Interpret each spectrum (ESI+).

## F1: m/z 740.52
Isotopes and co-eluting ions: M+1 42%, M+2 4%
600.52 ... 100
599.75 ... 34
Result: Best ion formula, uncertain: C41H75NO8P+. It comes off at 4767 s. Collision energy 35.

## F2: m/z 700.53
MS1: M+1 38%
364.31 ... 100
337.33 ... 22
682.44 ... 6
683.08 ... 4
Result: Best ion formula, uncertain: C39H75NO7P+. Another ion of the same compound would help confirm this. It comes off at 4769 s. Collision energy 35.

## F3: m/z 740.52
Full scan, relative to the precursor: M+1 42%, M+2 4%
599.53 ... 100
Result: Best ion formula, uncertain: C41H75NO8P+. This scan alone may not settle the call. It comes off at 4771 s. Collision energy 35.

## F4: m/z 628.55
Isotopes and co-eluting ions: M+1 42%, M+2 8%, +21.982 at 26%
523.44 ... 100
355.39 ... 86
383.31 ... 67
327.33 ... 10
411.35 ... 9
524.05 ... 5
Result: Best ion formula, uncertain: C37H74NO6+. This scan alone may not settle the call. It comes off at 4775 s. Collision energy 35.

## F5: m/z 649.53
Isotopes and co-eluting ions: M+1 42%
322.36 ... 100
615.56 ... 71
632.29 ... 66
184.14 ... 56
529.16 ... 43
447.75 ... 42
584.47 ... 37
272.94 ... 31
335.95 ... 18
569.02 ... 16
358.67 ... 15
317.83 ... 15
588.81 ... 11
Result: Best ion formula, uncertain: C35H74N2O6P+. This scan alone may not settle the call. It comes off at 4780 s. Collision energy 35.

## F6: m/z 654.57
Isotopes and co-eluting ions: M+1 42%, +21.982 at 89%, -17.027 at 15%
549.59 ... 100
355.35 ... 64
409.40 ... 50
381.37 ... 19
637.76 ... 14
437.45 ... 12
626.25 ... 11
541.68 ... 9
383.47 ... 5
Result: Best ion formula, uncertain: C39H76NO6+. This scan alone may not settle the call. It comes off at 4815 s. Collision energy 35.

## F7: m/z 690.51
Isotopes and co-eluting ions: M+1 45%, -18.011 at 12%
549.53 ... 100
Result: Likely inorganic or metal-containing ion. It comes off at 4820 s. Collision energy 35.

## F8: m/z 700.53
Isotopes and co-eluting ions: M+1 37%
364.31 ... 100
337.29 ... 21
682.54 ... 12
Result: Best ion formula, uncertain: C39H75NO7P+. It comes off at 4821 s. Collision energy 35.

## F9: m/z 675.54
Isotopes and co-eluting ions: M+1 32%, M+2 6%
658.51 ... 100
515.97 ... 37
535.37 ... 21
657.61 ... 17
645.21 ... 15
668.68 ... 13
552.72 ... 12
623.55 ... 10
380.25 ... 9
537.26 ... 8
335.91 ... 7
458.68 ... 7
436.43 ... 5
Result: Likely inorganic or metal-containing ion. It comes off at 4832 s. Collision energy 35.

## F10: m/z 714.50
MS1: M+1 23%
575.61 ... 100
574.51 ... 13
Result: Best ion formula, uncertain: C37H74NNaO8P+. It comes off at 4833 s. Collision energy 35.

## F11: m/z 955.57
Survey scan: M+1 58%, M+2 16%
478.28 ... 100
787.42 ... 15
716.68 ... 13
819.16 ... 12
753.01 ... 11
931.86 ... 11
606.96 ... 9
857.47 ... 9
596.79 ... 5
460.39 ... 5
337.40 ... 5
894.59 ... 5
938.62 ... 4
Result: Tentatively the lipid LPE 18:2 (C23H44NO7P, [2M+H]+). Another ion of the same compound would help confirm this. It comes off at 4840 s. Collision energy 35.

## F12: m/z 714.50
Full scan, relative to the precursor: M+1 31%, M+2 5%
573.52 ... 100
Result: Best ion formula, uncertain: C37H74NNaO8P+. Another ion of the same compound would help confirm this. It comes off at 4863 s. Collision energy 35.

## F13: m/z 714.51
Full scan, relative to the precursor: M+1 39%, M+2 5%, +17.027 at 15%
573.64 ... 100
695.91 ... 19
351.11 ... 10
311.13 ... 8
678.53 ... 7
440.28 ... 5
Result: Best ion formula, uncertain: C37H74NNaO8P+. Another ion of the same compound would help confirm this. It comes off at 4865 s. Collision energy 35.

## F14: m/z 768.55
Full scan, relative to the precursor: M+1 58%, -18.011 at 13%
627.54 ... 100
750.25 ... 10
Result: Best ion formula, uncertain: C43H79NO8P+. It comes off at 4867 s. Collision energy 35.

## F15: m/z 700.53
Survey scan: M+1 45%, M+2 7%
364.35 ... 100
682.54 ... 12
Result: Best ion formula, uncertain: C39H75NO7P+. Another ion of the same compound would help confirm this. It comes off at 4868 s. Collision energy 35.

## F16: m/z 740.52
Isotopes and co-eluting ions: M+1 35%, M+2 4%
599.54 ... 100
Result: Tentatively the lipid PE 34:1 (C39H76NO8P, [M+Na]+). Another ion of the same compound would help confirm this. It comes off at 4870 s. Collision energy 35.

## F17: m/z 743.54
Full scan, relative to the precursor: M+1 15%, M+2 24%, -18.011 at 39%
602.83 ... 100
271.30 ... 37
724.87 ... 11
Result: Best ion formula, uncertain: C41H77NO8P+. The selected precursor is its M+1 isotope peak. It comes off at 4871 s. Collision energy 35.

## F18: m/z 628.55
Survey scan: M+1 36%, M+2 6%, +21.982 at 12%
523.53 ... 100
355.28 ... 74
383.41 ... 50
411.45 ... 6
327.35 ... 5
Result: Best ion formula, uncertain: C37H74NO6+. It comes off at 4874 s. Collision energy 35.

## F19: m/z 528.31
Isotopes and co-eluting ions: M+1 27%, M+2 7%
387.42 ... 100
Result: Best ion formula, uncertain: C27H47NO7P+. This scan alone may not settle the call. It comes off at 4878 s. Collision energy 35.

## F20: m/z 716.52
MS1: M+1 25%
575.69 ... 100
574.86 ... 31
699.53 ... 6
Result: Best ion formula, uncertain: C39H75NO8P+. This scan alone may not settle the call. It comes off at 4885 s. Collision energy 35.

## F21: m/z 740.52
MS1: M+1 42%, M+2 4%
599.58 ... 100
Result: Best ion formula, uncertain: C41H75NO8P+. This scan alone may not settle the call. It comes off at 4922 s. Collision energy 35.

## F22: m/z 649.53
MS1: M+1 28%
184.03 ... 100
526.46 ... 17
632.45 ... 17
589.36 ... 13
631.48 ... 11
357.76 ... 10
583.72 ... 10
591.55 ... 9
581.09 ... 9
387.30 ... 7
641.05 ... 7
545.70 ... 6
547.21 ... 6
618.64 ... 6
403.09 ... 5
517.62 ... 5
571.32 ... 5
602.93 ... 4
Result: Best ion formula, uncertain: C35H74N2O6P+. This scan alone may not settle the call. It comes off at 4929 s. Collision energy 35.

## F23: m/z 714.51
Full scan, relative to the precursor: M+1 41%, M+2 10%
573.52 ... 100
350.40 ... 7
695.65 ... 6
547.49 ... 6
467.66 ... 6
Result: Tentatively the lipid PE 32:0 (C37H74NO8P, [M+Na]+). Another ion of the same compound would help confirm this. It comes off at 4933 s. Collision energy 35.

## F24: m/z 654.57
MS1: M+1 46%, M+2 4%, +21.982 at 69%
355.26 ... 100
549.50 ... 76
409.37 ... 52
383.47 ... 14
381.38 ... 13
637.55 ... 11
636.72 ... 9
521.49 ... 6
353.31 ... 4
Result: Best ion formula, uncertain: C39H76NO6+. This scan alone may not settle the call. It comes off at 4945 s. Collision energy 35.

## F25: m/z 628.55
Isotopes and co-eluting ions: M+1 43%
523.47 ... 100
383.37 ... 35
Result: Best ion formula, uncertain: C37H74NO6+. It comes off at 4948 s. Collision energy 35.

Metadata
Listed for the study as a whole: food metagenome, blank sample
MS platform: LTQ-FT (Thermo Fisher Scientific)
Run details: organism: food metagenome; food: Cheeses (processed)
Project: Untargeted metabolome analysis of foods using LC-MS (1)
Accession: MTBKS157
